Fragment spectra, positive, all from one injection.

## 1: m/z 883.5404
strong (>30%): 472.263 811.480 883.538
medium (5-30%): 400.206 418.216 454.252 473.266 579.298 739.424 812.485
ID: No annotation. Eluted at 10.6 min.

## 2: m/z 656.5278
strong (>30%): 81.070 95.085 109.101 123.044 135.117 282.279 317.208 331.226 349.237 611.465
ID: Small ions: 135.117 C10H15+, 123.044 C7H7O2+, 109.101 C8H13+, 95.085 C7H11+, 81.070 C6H9+. Eluted at 10.4 min.

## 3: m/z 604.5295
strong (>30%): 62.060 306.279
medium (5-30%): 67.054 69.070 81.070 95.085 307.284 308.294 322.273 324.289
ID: Tentative composition C38H70NO4+. A better scan would help confirm this. Eluted at 10.4 min.
Assigned peaks: 324.289: C20H38NO2+; 322.273: C20H36NO2+; 308.294: C20H38NO+; 306.279: C20H36NO+; 95.085: C7H11+; 81.070: C6H9+; 69.070: C5H9+; 67.054: C5H7+; 62.060: C2H8NO+

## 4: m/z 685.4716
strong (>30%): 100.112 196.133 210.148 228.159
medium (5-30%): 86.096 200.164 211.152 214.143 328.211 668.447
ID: Likely formula C35H61N3O9 ([M+NH4]+, ion C35H65N4O9+). Likely class: Peptidomimetics. Eluted at 10.7 min.
Assigned peaks: 668.447: C35H62N3O9+ loss of NH3; 328.211: C17H30NO5+; 228.159: C12H22NO3+; 214.143: C11H20NO3+; 210.148: C12H20NO2+; 200.164: C11H22NO2+; 196.133: C11H18NO2+; 100.112: C6H14N+; 86.096: C5H12N+
Possible structures for C35H61N3O9 [M+NH4]+ (probability): 0.10 Enniatin A1, CCC(C)C1C(=O)OC(C(C)C)C(=O)N(C)C(C(C)CC)C(=O)OC(C(C)C)C(=O)N(C)C(C(C)C)C(=O)OC(C(C)C)C(=O)N1C; 0.03 CCC(C)C1C(=O)OC(C(C)C)C(=O)N(C)C(CC(C)C)C(=O)OC(C(C)C)C(=O)N(C)C(C(C)C)C(=O)OC(C(C)C)C(=O)N1C; 0.87 other

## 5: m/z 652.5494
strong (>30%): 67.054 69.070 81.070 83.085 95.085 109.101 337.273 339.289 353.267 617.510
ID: Tentative composition C39H74NO6+. Eluted at 10.6 min.
Assigned peaks: 353.267: C21H37O4+; 339.289: C21H39O3+; 337.273: C21H37O3+; 109.101: C8H13+; 95.085: C7H11+; 83.085: C6H11+; 81.070: C6H9+; 69.070: C5H9+; 67.054: C5H7+

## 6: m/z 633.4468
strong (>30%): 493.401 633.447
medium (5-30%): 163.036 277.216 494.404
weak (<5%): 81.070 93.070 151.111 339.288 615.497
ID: Likely formula C39H62O5 ([M+Na]+, ion C39H62NaO5+). A better scan would help confirm this. Eluted at 10.4 min.
Assigned peaks: 633.447: C39H62NaO5+ (precursor); 493.401: C32H54NaO2+; 339.288: C21H39O3+; 277.216: C18H29O2+; 163.036: C7H8NaO3+; 151.111: C10H15O+; 93.070: C7H9+; 81.070: C6H9+

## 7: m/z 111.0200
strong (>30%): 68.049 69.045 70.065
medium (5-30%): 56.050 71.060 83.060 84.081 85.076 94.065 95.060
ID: Unassigned. Eluted at 10.7 min.

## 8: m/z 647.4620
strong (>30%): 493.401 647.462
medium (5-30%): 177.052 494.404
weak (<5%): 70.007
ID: Tentative composition C37H68KO6+. Eluted at 10.6 min.
Assigned peaks: 647.462: C37H68KO6+ (precursor); 493.401: C29H58KO3+

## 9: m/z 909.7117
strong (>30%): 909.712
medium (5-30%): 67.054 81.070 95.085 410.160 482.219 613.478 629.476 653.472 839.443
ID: Tentative composition C55H98NaO8+. Eluted at 10.7 min.
Assigned peaks: 909.712: C55H98NaO8+ (precursor); 653.472: C39H66NaO6+; 613.478: C37H66NaO5+; 95.085: C7H11+; 81.070: C6H9+; 67.054: C5H7+

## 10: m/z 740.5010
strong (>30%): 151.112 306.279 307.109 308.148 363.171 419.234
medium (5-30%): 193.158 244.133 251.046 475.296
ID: Small ions: 151.112 C10H15O+. Eluted at 10.3 min.

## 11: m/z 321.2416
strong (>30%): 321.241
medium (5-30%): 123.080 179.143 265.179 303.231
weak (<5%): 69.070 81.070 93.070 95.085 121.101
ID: A weak lead: FA 20:4;O, C20H32O3, [M+H]+. Eluted at 10.5 min.
Assigned peaks: 321.241: C20H33O3+ (precursor); 303.231: C20H31O2+ loss of H2O; 265.179: C16H25O3+ loss of C4H8; 179.143: C12H19O+; 123.080: C8H11O+; 121.101: C9H13+; 95.085: C7H11+; 93.070: C7H9+; 81.070: C6H9+; 69.070: C5H9+

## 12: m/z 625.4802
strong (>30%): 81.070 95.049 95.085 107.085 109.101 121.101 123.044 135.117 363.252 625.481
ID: Tentative composition C40H65O5+. A better scan would help confirm this. Eluted at 10.6 min.
Assigned peaks: 625.481: C40H65O5+ (precursor); 363.252: C22H35O4+; 135.117: C10H15+; 123.044: C7H7O2+; 121.101: C9H13+; 109.101: C8H13+; 107.085: C8H11+; 95.085: C7H11+; 95.049: C6H7O+; 81.070: C6H9+

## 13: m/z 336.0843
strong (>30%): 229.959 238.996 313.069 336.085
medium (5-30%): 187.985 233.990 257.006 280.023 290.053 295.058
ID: Unassigned. Eluted at 10.7 min.

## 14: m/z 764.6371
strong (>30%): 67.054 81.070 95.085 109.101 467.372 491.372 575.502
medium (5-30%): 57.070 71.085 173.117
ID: Tentative composition C46H86NO7+. Eluted at 10.8 min.
Assigned peaks: 575.502: C37H67O4+; 491.372: C30H51O5+; 467.372: C28H51O5+; 173.117: C9H17O3+; 109.101: C8H13+; 95.085: C7H11+; 81.070: C6H9+; 71.085: C5H11+; 67.054: C5H7+; 57.070: C4H9+

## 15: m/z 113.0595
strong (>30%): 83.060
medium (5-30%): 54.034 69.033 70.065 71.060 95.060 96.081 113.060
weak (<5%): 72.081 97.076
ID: Small ions: 83.060 C4H7N2+, 71.060 C3H7N2+, 69.033 C4H5O+, 54.034 C3H4N+. Eluted at 10.8 min.

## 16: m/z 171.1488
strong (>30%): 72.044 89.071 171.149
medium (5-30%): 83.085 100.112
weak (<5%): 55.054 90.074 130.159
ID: Likely formula C9H18N2O ([M+H]+, ion C9H19N2O+). Eluted at 10.7 min.
Assigned peaks: 171.149: C9H19N2O+ (precursor); 100.112: C6H14N+ loss of C3H5NO; 89.071: C3H9N2O+ loss of C6H10; 83.085: C6H11+ loss of C3H8N2O; 72.044: C3H6NO+ loss of C6H13N
Possible structures for C9H18N2O [M+H]+ (probability): 0.28 3-Cyclohexyl-1,1-dimethylurea, CN(C)C(=O)NC1CCCCC1; 0.72 other

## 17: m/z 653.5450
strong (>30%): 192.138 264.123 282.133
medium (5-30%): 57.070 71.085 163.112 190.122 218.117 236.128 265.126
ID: Tentative composition C38H73N2O6+. The call may need more than this one scan. Eluted at 10.4 min.
Assigned peaks: 282.133: C14H20NO5+; 264.123: C14H18NO4+; 236.128: C13H18NO3+; 218.117: C13H16NO2+; 192.138: C12H18NO+; 190.122: C12H16NO+; 163.112: C11H15O+; 71.085: C5H11+; 57.070: C4H9+

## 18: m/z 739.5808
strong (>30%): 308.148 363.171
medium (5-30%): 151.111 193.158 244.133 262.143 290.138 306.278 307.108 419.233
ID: Small ions: 151.111 C10H15O+. Eluted at 10.3 min.

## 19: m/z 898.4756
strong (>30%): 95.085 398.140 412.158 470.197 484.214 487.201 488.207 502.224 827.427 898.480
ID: Small ions: 95.085 C7H11+. Eluted at 10.7 min.

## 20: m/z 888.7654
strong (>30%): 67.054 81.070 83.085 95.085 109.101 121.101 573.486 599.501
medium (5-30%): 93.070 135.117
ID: Tentative composition C55H102NO7+. Eluted at 10.8 min.
Assigned peaks: 599.501: C39H67O4+; 573.486: C37H65O4+; 135.117: C10H15+; 121.101: C9H13+; 109.101: C8H13+; 95.085: C7H11+; 93.070: C7H9+; 83.085: C6H11+; 81.070: C6H9+; 67.054: C5H7+

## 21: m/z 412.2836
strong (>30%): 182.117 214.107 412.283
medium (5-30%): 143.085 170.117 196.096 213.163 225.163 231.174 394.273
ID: Ion formula C26H38NO3+; adduct and structure open. Likely class: Prenol lipids. Eluted at 10.5 min.
Assigned peaks: 412.283: C26H38NO3+ (precursor); 394.273: C26H36NO2+ loss of H2O; 231.174: C16H23O+; 225.163: C17H21+; 213.163: C16H21+; 196.096: C10H14NO3+; 182.117: C10H16NO2+; 170.117: C9H16NO2+; 143.085: C11H11+

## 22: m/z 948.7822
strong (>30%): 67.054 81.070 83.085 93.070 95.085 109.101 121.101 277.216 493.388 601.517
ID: Tentative composition C57H106NO9+. This ion alone may not settle the call. Eluted at 10.7 min.
Assigned peaks: 601.517: C39H69O4+; 493.388: C30H53O5+; 277.216: C18H29O2+; 121.101: C9H13+; 109.101: C8H13+; 95.085: C7H11+; 93.070: C7H9+; 83.085: C6H11+; 81.070: C6H9+; 67.054: C5H7+

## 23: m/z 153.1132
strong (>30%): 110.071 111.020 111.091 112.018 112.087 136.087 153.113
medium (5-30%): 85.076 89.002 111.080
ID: Ion formula C7H13N4+; adduct and structure open. Eluted at 10.3 min.

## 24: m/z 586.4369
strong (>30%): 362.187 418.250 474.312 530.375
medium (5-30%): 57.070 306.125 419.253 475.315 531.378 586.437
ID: Likely formula C36H60NO3P ([M+H]+, ion C36H61NO3P+). Likely class: Benzene and substituted derivatives. Eluted at 10.7 min.
Assigned peaks: 586.437: C36H61NO3P+ (precursor); 530.375: C32H53NO3P+ loss of C4H8; 474.312: C28H45NO3P+; 418.250: C24H37NO3P+; 362.187: C20H29NO3P+; 306.125: C16H21NO3P+; 57.070: C4H9+
Possible structures for C36H60NO3P [M+H]+ (probability): 0.11 CCCCN(CCCC)P(=O)(Oc1ccc(C(C)(C)C)cc1C(C)(C)C)Oc1ccc(C(C)(C)C)cc1C(C)(C)C (in silico); 0.03 CC(C)(C)c1cc(C(C)(C)C)c(OP(N)(=O)Oc2c(C(C)(C)C)cc(C(C)(C)C)cc2C(C)(C)C)c(C(C)(C)C)c1 (in silico); 0.86 other

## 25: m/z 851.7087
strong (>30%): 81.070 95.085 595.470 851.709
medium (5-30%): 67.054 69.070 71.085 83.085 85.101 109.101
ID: Tentative composition C55H95O6+. Eluted at 10.7 min.
Assigned peaks: 851.709: C55H95O6+ (precursor); 595.470: C39H63O4+; 109.101: C8H13+; 95.085: C7H11+; 85.101: C6H13+; 83.085: C6H11+; 81.070: C6H9+; 71.085: C5H11+; 69.070: C5H9+; 67.054: C5H7+

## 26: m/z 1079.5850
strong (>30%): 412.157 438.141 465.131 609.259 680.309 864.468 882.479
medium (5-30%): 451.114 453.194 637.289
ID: Tentative composition C51H83N8O17+. Eluted at 10.5 min.
Assigned peaks: 882.479: C41H68N7O14+

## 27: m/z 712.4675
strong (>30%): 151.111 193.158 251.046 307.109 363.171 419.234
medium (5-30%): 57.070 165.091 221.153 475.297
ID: Small ions: 151.111 C10H15O+, 57.070 C4H9+. Candidate ion formulas, none certain: C42H67NO6P+, score 0.13. Eluted at 10.3 min.

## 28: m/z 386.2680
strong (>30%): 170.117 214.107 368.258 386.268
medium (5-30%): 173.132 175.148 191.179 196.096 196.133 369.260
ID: Likely formula C24H35NO3 ([M+H]+, ion C24H36NO3+). Eluted at 10.4 min.
Assigned peaks: 386.268: C24H36NO3+ (precursor); 368.258: C24H34NO2+ loss of H2O; 196.133: C11H18NO2+; 196.096: C10H14NO3+; 191.179: C14H23+; 175.148: C13H19+; 173.132: C13H17+; 170.117: C9H16NO2+

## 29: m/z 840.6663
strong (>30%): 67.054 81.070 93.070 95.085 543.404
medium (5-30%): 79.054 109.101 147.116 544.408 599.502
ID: Tentative composition C52H90NO7+. Eluted at 10.7 min.
Assigned peaks: 599.502: C39H67O4+; 543.404: C34H55O5+; 147.116: C11H15+; 109.101: C8H13+; 95.085: C7H11+; 93.070: C7H9+; 81.070: C6H9+; 79.054: C6H7+; 67.054: C5H7+

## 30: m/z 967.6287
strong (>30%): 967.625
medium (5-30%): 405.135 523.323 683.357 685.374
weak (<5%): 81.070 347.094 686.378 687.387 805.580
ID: Small ions: 81.070 C6H9+. Eluted at 10.6 min.

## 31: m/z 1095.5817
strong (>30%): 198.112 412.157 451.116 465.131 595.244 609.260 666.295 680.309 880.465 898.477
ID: Unknown. Eluted at 10.4 min.

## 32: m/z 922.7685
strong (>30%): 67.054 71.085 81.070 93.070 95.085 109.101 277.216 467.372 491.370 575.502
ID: Tentative composition C55H104NO9+. Eluted at 10.5 min.
Assigned peaks: 575.502: C37H67O4+; 467.372: C28H51O5+; 277.216: C18H29O2+; 109.101: C8H13+; 95.085: C7H11+; 93.070: C7H9+; 81.070: C6H9+; 71.085: C5H11+; 67.054: C5H7+

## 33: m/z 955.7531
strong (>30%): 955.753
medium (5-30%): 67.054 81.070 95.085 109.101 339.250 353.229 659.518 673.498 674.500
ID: Tentative composition C57H104NaO9+. Eluted at 10.8 min.
Assigned peaks: 955.753: C57H104NaO9+ (precursor); 673.498: C39H70NaO7+; 353.229: C18H34NaO5+; 339.250: C18H36NaO4+; 109.101: C8H13+; 95.085: C7H11+; 81.070: C6H9+; 67.054: C5H7+

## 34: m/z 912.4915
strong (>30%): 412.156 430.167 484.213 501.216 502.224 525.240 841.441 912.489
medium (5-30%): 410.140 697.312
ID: Unknown. Eluted at 10.8 min.

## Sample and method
Instrument: Q Exactive
Preparation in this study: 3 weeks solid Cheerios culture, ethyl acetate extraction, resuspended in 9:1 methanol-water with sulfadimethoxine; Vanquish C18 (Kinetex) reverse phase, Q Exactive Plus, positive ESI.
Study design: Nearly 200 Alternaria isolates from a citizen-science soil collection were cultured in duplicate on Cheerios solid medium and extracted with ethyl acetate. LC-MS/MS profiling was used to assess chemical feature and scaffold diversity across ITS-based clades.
Run type: pooled QC
Method: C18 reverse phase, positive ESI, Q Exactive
Data set: Chemical and Genetic Fungal Diversity
MassIVE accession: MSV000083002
